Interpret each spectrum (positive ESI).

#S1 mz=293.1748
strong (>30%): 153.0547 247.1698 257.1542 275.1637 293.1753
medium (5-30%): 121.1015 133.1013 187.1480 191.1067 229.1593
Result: Losses from the precursor: 2 H2O to 257.1542, CH2O2 to 247.1698, CH2O2 + H2O to 229.1593. The ion is C17H25O4+. Observed at 8.8 min.

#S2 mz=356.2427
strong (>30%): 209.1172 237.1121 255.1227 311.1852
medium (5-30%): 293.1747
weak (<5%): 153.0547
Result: Losses from the precursor: C2H7N to 311.1852. C19H34NO5+; most likely C19H30O5 as [M+NH4]+. No structure assigned. Observed at 9.2 min.

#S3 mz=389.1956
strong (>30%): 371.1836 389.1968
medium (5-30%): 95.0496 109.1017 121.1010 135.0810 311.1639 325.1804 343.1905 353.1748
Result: Losses from the precursor: 2 H2O to 353.1748, CH2O2 to 343.1905, CH2O2 + H2O to 325.1804. C22H29O6+; most likely C22H28O6 as [M+H]+. No structure assigned. Observed at 8.6 min.
Chance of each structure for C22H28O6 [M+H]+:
- Quassin, COC1=CC(C)C2CC3OC(=O)CC4C(C)=C(OC)C(=O)C(C2(C)C1=O)C34C: 29%
- COC1=CC(C)C2CC3OC(=O)C=C4C(C)C5OCOC5C(C43C)C2(C)C1=O: 6%
- CC1=CC23C(=O)C(C=C(CO)C(O)C24OC(=O)COC14)C1C(CC3C)C1(C)C: 5%
- something else: 60%

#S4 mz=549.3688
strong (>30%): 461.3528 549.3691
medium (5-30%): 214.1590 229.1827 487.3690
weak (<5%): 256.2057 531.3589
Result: Tentative formulas, best first: C34H49N2O4+ (score 0.86, explains 96%). Observed at 8.6 min.

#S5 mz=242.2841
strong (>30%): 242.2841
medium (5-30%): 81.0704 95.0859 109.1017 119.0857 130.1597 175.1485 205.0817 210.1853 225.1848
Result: Best ion formula, uncertain: C16H36N+. Observed at 9.3 min.

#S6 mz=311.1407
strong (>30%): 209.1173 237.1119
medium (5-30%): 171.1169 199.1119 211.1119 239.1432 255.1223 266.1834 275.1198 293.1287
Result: Losses from the precursor: 2 H2O to 275.1198. By mass alone: 171.1169 C13H15+. Observed at 9.4 min.

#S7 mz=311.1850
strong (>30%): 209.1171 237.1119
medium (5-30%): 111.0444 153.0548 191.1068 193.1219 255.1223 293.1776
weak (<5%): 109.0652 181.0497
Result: Losses from the precursor: C4H8 to 255.1223. C17H27O5+; most likely C17H26O5 as [M+H]+. No structure assigned. Observed at 9.5 min.

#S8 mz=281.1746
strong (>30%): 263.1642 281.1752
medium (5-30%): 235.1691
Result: Losses from the precursor: H2O to 263.1642, CH2O2 to 235.1691. C16H25O4+; most likely C16H24O4 as [M+H]+. No structure assigned. Observed at 8.7 min.

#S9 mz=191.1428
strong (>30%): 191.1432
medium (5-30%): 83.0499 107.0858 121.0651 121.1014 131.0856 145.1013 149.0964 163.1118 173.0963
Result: Losses from the precursor: C2H4 to 163.1118, C3H6 to 149.0964. The ion is C13H19O+. Observed at 9.2 min.

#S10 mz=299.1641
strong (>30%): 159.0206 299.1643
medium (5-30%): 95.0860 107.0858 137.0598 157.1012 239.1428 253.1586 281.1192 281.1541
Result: Losses from the precursor: H2O to 281.1541, CH2O2 to 253.1586, C2H4O2 to 239.1428. The ion is C19H23O3+. Observed at 9.5 min.

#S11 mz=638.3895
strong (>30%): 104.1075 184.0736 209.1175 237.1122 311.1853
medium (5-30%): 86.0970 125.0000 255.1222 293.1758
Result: By mass alone: 104.1075 C5H14NO+, 86.0970 C5H12N+. Observed at 9.2 min.

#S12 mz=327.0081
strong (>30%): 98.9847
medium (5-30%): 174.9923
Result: The ion is C9H19Cl3O4P+. Observed at 9.3 min.

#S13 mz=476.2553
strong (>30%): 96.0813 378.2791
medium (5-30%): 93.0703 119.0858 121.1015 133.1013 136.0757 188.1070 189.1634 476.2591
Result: Losses from the precursor: H3PO4 to 378.2791. By mass alone: 136.0757 C8H10NO+, 133.1013 C10H13+, 121.1015 C9H13+, 119.0858 C9H11+, 96.0813 C6H10N+. Tentative formulas, best first: C26H39NO5P+ (score 0.15, explains 91%). Observed at 9.5 min.

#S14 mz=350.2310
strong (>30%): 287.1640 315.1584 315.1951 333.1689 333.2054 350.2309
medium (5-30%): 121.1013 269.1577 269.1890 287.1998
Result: Losses from the precursor: NH3 to 333.2054, H2O + NH3 to 315.1951. The ion is C18H33NNaO4+. Another ion of the same compound would help confirm this. Observed at 8.9 min.

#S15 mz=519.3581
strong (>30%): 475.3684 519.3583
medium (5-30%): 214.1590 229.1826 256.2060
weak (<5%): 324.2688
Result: C33H47N2O3+; most likely C33H46N2O3 as [M+H]+. No structure assigned. Observed at 8.7 min.

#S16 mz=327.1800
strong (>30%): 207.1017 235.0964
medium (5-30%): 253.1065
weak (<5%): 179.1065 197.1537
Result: C17H27O6+; most likely C17H26O6 as [M+H]+. No structure assigned. Observed at 8.8 min.

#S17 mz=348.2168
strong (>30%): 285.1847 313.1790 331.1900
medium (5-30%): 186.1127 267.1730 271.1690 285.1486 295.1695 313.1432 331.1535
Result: The ion is C20H30NO4+. Observed at 9.3 min.

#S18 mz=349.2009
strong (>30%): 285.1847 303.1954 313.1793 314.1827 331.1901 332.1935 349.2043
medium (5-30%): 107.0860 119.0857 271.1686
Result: Losses from the precursor: CH2O2 to 303.1954, CH2O2 + H2O to 285.1847. By mass alone: 119.0857 C9H11+, 107.0860 C8H11+. Observed at 9.3 min.

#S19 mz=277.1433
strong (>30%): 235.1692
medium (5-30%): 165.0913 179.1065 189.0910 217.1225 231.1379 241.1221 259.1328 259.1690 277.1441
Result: Losses from the precursor: H2O to 259.1328, 2 H2O to 241.1221, CH2O2 to 231.1379, C2H4O2 to 217.1225. The ion is C16H21O4+. Observed at 9.1 min.

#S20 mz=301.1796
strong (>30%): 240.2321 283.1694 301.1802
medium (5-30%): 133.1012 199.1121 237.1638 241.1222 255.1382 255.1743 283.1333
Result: Losses from the precursor: H2O to 283.1694, CH2O2 to 255.1743, C2H6O to 255.1382, CH2O2 + H2O to 237.1638. The ion is C19H25O3+. Observed at 9.1 min.

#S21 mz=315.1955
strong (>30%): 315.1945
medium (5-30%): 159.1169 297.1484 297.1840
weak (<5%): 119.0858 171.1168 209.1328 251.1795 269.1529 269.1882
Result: Losses from the precursor: CH2O2 + H2O to 251.1795. The ion is C20H27O3+. Observed at 8.8 min.

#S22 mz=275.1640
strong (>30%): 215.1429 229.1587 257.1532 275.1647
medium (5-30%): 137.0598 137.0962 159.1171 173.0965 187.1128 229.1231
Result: Losses from the precursor: H2O to 257.1532, CH2O2 to 229.1587, C2H6O to 229.1231, C2H4O2 to 215.1429. The ion is C17H23O3+. Observed at 9.1 min.

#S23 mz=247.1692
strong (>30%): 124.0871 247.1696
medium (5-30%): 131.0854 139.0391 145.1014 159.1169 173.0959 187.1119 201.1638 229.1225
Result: Losses from the precursor: CH2O2 to 201.1638. The ion is C16H23O2+. Observed at 9.5 min.

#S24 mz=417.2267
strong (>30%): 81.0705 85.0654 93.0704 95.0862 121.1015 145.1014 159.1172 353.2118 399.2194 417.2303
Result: Losses from the precursor: CH2O2 + H2O to 353.2118. C24H33O6+; most likely C24H32O6 as [M+H]+. No structure assigned. Observed at 9.0 min.
Chance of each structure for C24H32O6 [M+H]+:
- Terreustoxin H, C=C1CC2C3(C)CCC(=O)C(C)(C)C3C(O)C(=O)C2(C)C2C(=O)OC(C)C(=O)C12C: 19%
- Okilactomycin, C=C1C(=O)C2(C)C(=O)OC34CC(C)C(C(=O)O)=CC3CCCC(C)CC(C)C1OC24: 8%
- Bufarenogin, CC12CCC(O)CC1CCC1C2C(=O)C(O)C2(C)C(c3ccc(=O)oc3)CCC12O: 8%
- Atranone C, CC1=CCC2=C(C(C)C)CC(=O)OC2(C)CCC(C)=C2OC(=O)C3C2C1OC3(C)O: 4%
- something else: 61%

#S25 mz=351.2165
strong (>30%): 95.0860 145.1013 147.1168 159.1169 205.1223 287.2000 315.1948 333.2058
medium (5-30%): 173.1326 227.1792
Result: Losses from the precursor: H2O to 333.2058. C20H31O5+; most likely C20H30O5 as [M+H]+. No structure assigned. Observed at 8.8 min.

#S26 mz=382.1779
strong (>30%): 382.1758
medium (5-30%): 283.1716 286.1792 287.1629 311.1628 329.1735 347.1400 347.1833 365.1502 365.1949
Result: Best ion formula, uncertain: C21H24N3O4+. Observed at 9.5 min.

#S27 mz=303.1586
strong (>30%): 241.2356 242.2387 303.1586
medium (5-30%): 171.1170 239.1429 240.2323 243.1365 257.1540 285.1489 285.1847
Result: Losses from the precursor: H2O to 285.1489, CH2O2 to 257.1540, CH2O2 + H2O to 239.1429, C5H8O4 to 171.1170. The ion is C18H23O4+. Observed at 8.7 min.

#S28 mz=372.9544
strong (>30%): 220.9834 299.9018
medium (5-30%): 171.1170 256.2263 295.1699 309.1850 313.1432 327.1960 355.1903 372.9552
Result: By mass alone: 171.1170 C13H15+. Observed at 9.0 min.

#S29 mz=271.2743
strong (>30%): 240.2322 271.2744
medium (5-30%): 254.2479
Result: Losses from the precursor: NH3 to 254.2479, CH5N to 240.2322. [M+H]+ of C16H34N2O; a weak lead is N-[3-(methylamino)propyl]dodecanamide, CCCCCCCCCCCC(=O)NCCCNC or something close to it. Observed at 8.6 min.
Chance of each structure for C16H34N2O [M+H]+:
- N-[3-(methylamino)propyl]dodecanamide, CCCCCCCCCCCC(=O)NCCCNC: 67%
- something else: 33%

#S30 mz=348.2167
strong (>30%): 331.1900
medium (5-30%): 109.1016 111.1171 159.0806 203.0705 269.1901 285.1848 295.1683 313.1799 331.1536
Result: Losses from the precursor: NH3 to 331.1900, H2O + NH3 to 313.1799. C20H30NO4+; most likely C20H26O4 as [M+NH4]+. No structure assigned. Observed at 8.9 min.

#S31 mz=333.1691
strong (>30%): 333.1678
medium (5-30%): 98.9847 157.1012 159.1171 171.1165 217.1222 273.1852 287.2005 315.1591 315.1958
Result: Losses from the precursor: H2O to 315.1591, C6H10O5 to 171.1165. By mass alone: 159.1171 C12H15+. Observed at 9.3 min.

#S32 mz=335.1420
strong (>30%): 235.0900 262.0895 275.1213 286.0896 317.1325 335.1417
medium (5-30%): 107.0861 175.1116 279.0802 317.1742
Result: Losses from the precursor: H2O to 317.1325, C4H8 to 279.0802, C2H4O2 to 275.1213. By mass alone: 107.0861 C8H11+. Tentative formulas, best first: C17H23N2O3S+ (score 0.90, explains 79%). Top candidate: [M+H]+ of C17H22N2O3S. Observed at 9.2 min.

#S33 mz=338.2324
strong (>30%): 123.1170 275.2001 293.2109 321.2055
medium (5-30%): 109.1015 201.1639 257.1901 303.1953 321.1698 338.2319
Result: Losses from the precursor: CH3NO to 293.2109. C19H32NO4+; most likely C19H28O4 as [M+NH4]+. No structure assigned. Observed at 9.3 min.

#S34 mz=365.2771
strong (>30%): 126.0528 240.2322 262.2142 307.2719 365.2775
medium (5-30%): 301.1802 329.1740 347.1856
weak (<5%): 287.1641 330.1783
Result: [M+Na]+ of C19H38N2O3; probably Lauramidopropyl betaine, CCCCCCCCCCCC(=O)NCCC[N+](C)(C)CC(=O)[O-] or a near isomer. Likely class: Carboxylic acids and derivatives. Observed at 8.6 min.
Chance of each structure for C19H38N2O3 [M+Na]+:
- Lauramidopropyl betaine, CCCCCCCCCCCC(=O)NCCC[N+](C)(C)CC(=O)[O-]: 88%
- something else: 12%

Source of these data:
Source given for the study: environmental samples
MS platform: Q Exactive
Preparation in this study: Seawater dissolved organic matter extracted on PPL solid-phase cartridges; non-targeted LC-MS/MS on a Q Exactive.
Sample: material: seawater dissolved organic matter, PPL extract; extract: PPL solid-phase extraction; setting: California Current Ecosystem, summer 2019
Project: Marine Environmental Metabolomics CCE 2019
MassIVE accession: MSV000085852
